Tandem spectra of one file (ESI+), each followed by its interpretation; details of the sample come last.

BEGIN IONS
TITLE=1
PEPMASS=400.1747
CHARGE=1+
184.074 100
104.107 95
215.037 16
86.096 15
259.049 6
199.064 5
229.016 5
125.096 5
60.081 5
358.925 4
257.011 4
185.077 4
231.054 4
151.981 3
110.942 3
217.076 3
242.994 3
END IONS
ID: A weak lead: LPC 7:1;O2, C15H30NO9P, [M+H]+. Observed at 0.9 min.
Assigned peaks: 184.074 C5H15NO4P+ | 104.107 C5H14NO+ | 86.096 C5H12N+ | 60.081 C3H10N+

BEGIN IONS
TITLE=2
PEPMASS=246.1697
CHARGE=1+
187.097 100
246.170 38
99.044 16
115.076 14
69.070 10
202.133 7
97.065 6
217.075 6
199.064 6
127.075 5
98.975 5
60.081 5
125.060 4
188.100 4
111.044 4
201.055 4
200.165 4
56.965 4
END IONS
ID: Ion C12H24NO4+, likely [M]+ of C12H24NO4; structure open. Observed at 1.0 min.
Assigned peaks: 246.170 precursor | 187.097 C9H15O4+ (C3H9N lost) | 127.075 C7H11O2+ | 125.060 C7H9O2+ | 115.076 C6H11O2+ | 111.044 C6H7O2+ | 99.044 C5H7O2+ | 97.065 C6H9O+ | 69.070 C5H9+ | 60.081 C3H10N+
Structure candidates for C12H24NO4 [M]+, most likely first: 2-(6-carboxyhexanoyloxy)ethyl-trimethylazanium, C[N+](C)(C)CCOC(=O)CCCCCC(=O)O (in silico), p=12% | none of these, p=88%

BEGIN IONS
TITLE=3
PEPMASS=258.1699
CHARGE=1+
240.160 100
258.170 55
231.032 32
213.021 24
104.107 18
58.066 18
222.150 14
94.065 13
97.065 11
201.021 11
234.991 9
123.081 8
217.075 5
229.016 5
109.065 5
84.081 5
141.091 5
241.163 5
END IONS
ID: Tentative composition C13H24NO4+. Observed at 1.0 min.
Assigned peaks: 258.170 precursor | 240.160 C13H22NO3+ (H2O lost) | 222.150 C13H20NO2+ (2 H2O lost) | 141.091 C8H13O2+ | 109.065 C7H9O+ | 104.107 C5H14NO+ | 97.065 C6H9O+ | 94.065 C6H8N+ | 84.081 C5H10N+ | 58.066 C3H8N+

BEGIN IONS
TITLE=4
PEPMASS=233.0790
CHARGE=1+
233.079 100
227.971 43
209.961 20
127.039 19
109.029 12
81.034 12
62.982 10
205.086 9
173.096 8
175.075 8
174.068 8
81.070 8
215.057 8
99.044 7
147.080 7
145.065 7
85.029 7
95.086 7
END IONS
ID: Tentative composition C11H14NaO4+. This scan alone may not settle the call. Observed at 1.1 min.
Assigned peaks: 233.079 precursor | 175.075 C11H11O2+ (H3NaO2 lost) | 174.068 C11H10O2+• | 147.080 C10H11O+ (CH3NaO3 lost) | 145.065 C10H9O+ (CH5NaO3 lost) | 127.039 C6H7O3+ | 109.029 C6H5O2+ | 99.044 C5H7O2+ | 95.086 C7H11+ | 85.029 C4H5O2+ | 81.070 C6H9+ | 81.034 C5H5O+
Structure candidates for C11H14O4 [M+Na]+, most likely first: Dimethyl carbate, COC(=O)C1C2C=CC(C2)C1C(=O)OC, p=26% | none of these, p=74%

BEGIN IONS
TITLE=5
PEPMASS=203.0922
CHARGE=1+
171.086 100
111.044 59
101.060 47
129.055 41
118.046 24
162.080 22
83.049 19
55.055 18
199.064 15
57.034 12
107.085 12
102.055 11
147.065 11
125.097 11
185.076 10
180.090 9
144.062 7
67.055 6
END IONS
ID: Tentative composition C9H15O5+. This scan alone may not settle the call. Observed at 0.9 min.
Assigned peaks: 147.065 C6H11O4+ (C3H4O lost) | 129.055 C6H9O3+ (C3H6O2 lost) | 111.044 C6H7O2+ (C3H8O3 lost) | 107.085 C8H11+ (CH4O5 lost) | 101.060 C5H9O2+ | 83.049 C5H7O+ | 67.055 C5H7+ | 57.034 C3H5O+ | 55.055 C4H7+
Structure candidates for C9H16O6 [M+H-H2O]+, most likely first: 6-(2,3-dihydroxypropoxy)-6-oxohexanoic acid, O=C(O)CCCCC(=O)OCC(O)CO, p=8% | O=C(O)CCCCC(=O)OCCC(O)O (in silico), p=3% | none of these, p=89%

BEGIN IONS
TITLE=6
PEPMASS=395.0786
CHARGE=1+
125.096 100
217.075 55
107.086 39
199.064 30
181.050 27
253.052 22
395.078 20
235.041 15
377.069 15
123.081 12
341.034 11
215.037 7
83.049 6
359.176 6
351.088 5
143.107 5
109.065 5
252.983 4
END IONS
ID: Precursor loses H2O to 377.069. Low-mass fragments fit 107.086 C8H11+, 83.049 C5H7O+. Formula candidates: C21H16ClN2O4+ (89% of fragment height). Observed at 0.9 min.

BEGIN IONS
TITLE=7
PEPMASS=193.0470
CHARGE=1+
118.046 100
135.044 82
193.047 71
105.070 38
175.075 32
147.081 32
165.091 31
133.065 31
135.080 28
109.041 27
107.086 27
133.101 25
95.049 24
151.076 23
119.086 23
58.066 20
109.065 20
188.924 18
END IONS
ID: Tentative composition C8H10NaO4+. Some main peaks are unassigned, so the spectrum may be mixed. Observed at 0.9 min.

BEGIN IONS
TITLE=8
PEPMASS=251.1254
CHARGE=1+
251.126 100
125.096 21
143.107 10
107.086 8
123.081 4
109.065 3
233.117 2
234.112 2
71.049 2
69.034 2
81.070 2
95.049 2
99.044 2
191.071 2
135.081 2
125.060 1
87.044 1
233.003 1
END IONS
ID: Tentative composition C12H20NaO4+. Another ion of the same compound would help confirm this. Observed at 1.0 min.
Assigned peaks: 251.126 precursor | 143.107 C8H15O2+ | 125.060 C7H9O2+ | 109.065 C7H9O+ | 107.086 C8H11+ | 99.044 C5H7O2+ | 95.049 C6H7O+ | 87.044 C4H7O2+ | 81.070 C6H9+ | 71.049 C4H7O+ | 69.034 C4H5O+

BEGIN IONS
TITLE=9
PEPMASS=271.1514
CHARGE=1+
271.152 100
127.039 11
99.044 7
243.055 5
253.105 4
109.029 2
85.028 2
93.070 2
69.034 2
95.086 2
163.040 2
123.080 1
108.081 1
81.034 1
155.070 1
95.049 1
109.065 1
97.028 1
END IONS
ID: Low-mass fragments fit 108.081 C7H10N+, 95.086 C7H11+, 93.070 C7H9+, 69.034 C4H5O+. Observed at 1.1 min.

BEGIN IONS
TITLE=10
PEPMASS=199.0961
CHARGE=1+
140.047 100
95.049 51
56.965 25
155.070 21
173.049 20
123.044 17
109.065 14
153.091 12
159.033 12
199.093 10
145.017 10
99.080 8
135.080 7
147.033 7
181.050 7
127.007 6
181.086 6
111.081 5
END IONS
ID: Tentative composition C10H15O4+. This scan alone may not settle the call. Observed at 0.9 min.
Assigned peaks: 181.086 C10H13O3+ (H2O lost) | 155.070 C8H11O3+ (C2H4O lost) | 153.091 C9H13O2+ (CH2O2 lost) | 140.047 C7H8O3+• | 123.044 C7H7O2+ (C3H8O2 lost) | 111.081 C7H11O+ (C3H4O3 lost) | 109.065 C7H9O+ (C3H6O3 lost) | 99.080 C6H11O+ | 95.049 C6H7O+
Structure candidates for C10H14O4 [M+H]+, most likely first: 1-(2-methyl-5-oxooxolan-2-yl)pentane-1,4-dione, CC(=O)CCC(=O)C1(C)CCC(=O)O1, p=22% | none of these, p=78%

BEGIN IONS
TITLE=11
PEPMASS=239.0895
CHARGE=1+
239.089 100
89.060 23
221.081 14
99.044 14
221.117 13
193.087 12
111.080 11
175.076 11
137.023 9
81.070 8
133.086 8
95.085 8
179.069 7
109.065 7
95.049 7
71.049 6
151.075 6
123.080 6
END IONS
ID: Ion C10H16NaO5+, likely [M+Na]+ of C10H16O5; structure open. This scan alone may not settle the call. Observed at 1.0 min.
Assigned peaks: 239.089 precursor | 179.069 C10H11O3+ (H5NaO2 lost) | 151.075 C9H11O2+ (CH5NaO3 lost) | 137.023 C7H5O3+ | 133.086 C6H13O3+ | 111.080 C7H11O+ | 109.065 C7H9O+ | 99.044 C5H7O2+ | 95.085 C7H11+ | 95.049 C6H7O+ | 89.060 C4H9O2+ | 81.070 C6H9+ | 71.049 C4H7O+

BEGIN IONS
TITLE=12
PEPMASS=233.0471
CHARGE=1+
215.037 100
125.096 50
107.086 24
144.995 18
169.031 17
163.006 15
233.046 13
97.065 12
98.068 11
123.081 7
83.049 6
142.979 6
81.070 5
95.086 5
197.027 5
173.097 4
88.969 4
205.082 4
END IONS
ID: Likely iron adduct ion: FeC8H17O4+. Observed at 0.9 min.

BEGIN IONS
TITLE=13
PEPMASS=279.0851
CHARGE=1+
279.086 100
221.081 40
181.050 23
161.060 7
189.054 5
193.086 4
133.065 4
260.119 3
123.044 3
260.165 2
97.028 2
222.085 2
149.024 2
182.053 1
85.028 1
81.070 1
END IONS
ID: Precursor loses C3H2O3 to 193.086. Low-mass fragments fit 123.044 C7H7O2+. Formula candidates: C14H15O6+ (79% of fragment height). Observed at 0.9 min.

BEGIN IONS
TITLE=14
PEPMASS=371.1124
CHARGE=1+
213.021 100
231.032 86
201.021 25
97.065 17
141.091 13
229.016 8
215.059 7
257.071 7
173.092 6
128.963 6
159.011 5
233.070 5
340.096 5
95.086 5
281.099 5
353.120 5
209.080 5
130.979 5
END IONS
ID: Low-mass fragments fit 173.092 C7H13N2O3+, 141.091 C8H13O2+, 97.065 C6H9O+. Formula candidates: C13H19N6O5S+ (86% of fragment height). Observed at 1.0 min.

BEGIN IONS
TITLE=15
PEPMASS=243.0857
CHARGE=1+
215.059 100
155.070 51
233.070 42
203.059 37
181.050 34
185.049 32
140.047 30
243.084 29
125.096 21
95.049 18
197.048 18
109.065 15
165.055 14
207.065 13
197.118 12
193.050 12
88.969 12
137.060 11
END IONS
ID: Ion C11H15O6+, likely [M+H]+ of C11H14O6; structure open. Observed at 1.0 min.

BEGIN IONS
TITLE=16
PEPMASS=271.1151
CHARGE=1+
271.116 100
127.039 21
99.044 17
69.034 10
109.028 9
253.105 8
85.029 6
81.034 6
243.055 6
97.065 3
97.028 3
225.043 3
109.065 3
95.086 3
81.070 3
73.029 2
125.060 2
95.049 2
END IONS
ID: Tentative composition C11H20NaO6+. Another ion of the same compound would help confirm this. Observed at 1.1 min.
Assigned peaks: 271.116 precursor | 253.105 C11H18NaO5+ (H2O lost) | 127.039 C6H7O3+ | 125.060 C7H9O2+ | 109.065 C7H9O+ | 109.028 C6H5O2+ | 99.044 C5H7O2+ | 97.065 C6H9O+ | 97.028 C5H5O2+ | 95.086 C7H11+ | 95.049 C6H7O+ | 85.029 C4H5O2+ | 81.070 C6H9+ | 81.034 C5H5O+ | 73.029 C3H5O2+ | 69.034 C4H5O+

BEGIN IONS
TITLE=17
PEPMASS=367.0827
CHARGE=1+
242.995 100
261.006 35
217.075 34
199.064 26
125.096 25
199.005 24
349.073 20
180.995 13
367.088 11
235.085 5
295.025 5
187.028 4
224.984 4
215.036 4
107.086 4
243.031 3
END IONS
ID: Precursor loses H2O to 349.073. Observed at 0.9 min.

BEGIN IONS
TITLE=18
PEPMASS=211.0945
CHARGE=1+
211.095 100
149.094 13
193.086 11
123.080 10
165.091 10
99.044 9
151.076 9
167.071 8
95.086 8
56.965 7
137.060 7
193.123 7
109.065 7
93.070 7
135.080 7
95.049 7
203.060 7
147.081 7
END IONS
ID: Tentative composition C9H16NaO4+. This spectrum alone may not be enough to confirm it. Observed at 1.0 min.
Assigned peaks: 211.095 precursor | 151.076 C9H11O2+ (H5NaO2 lost) | 149.094 C8H14NaO+ (CH2O3 lost) | 137.060 C8H9O2+ (CH7NaO2 lost) | 109.065 C7H9O+ | 99.044 C5H7O2+ | 95.086 C7H11+ | 95.049 C6H7O+ | 93.070 C7H9+
Structure candidates for C9H16O4 [M+Na]+, most likely first: Azelaic acid, O=C(O)CCCCCCCC(=O)O, p=19% | Eucommiol, OCCC1C(CO)=C(CO)CC1O, p=3% | none of these, p=78%

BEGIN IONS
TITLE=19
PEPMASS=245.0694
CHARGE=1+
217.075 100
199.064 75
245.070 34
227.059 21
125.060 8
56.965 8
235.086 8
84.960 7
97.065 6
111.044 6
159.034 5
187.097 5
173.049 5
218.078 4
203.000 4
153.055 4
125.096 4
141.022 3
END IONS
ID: Likely metal adduct ion. Observed at 0.9 min.

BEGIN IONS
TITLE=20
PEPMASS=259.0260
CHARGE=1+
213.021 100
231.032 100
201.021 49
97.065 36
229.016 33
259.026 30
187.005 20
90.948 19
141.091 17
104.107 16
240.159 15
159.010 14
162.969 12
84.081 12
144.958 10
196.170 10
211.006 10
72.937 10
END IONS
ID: Likely iron adduct ion: FeC9H15O5+. Observed at 1.0 min.

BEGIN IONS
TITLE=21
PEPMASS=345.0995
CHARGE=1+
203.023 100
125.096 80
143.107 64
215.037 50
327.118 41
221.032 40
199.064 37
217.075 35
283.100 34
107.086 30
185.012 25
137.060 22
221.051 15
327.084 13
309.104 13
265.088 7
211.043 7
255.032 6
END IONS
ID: Low-mass fragments fit 143.107 C8H15O2+, 137.060 C8H9O2+, 107.086 C8H11+. Observed at 0.9 min.

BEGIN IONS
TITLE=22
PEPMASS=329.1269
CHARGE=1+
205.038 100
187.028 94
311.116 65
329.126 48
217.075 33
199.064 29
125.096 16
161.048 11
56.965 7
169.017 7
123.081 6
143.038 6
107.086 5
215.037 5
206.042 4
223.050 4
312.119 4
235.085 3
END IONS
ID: Precursor loses H2O to 311.116. Low-mass fragments fit 107.086 C8H11+. Observed at 0.9 min.

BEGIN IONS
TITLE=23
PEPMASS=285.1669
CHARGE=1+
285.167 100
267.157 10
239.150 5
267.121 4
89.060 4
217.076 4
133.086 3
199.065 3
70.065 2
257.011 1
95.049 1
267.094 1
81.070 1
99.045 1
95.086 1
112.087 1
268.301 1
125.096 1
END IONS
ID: Precursor loses H2O to 267.157. Low-mass fragments fit 133.086 C6H13O3+, 112.087 C5H10N3+, 95.086 C7H11+, 89.060 C4H9O2+, 81.070 C6H9+, 70.065 C4H8N+. Possible markers: 133.086 (polyethylene glycol unit), 89.060 (polyethylene glycol unit), 70.065 (proline immonium). Observed at 1.0 min.

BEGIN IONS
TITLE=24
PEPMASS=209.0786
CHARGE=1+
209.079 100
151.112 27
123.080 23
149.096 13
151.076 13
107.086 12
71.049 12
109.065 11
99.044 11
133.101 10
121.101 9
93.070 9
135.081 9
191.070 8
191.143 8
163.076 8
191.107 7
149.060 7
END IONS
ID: Tentative composition C9H14NaO4+. This scan alone may not settle the call. Observed at 1.1 min.
Assigned peaks: 209.079 precursor | 151.076 C9H11O2+ (H3NaO2 lost) | 149.060 C9H9O2+ (H5NaO2 lost) | 109.065 C7H9O+ | 107.086 C8H11+ | 99.044 C5H7O2+ | 93.070 C7H9+ | 71.049 C4H7O+

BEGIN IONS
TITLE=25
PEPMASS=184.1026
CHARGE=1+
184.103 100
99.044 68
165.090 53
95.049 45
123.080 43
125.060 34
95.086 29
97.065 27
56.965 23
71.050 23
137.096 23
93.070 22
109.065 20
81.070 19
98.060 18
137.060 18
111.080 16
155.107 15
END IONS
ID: Unknown. Observed at 1.0 min.

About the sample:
Acquired on: Q Exactive
Method: C18 RP-UHPLC Q Exactive positive
Run type: blank
Title: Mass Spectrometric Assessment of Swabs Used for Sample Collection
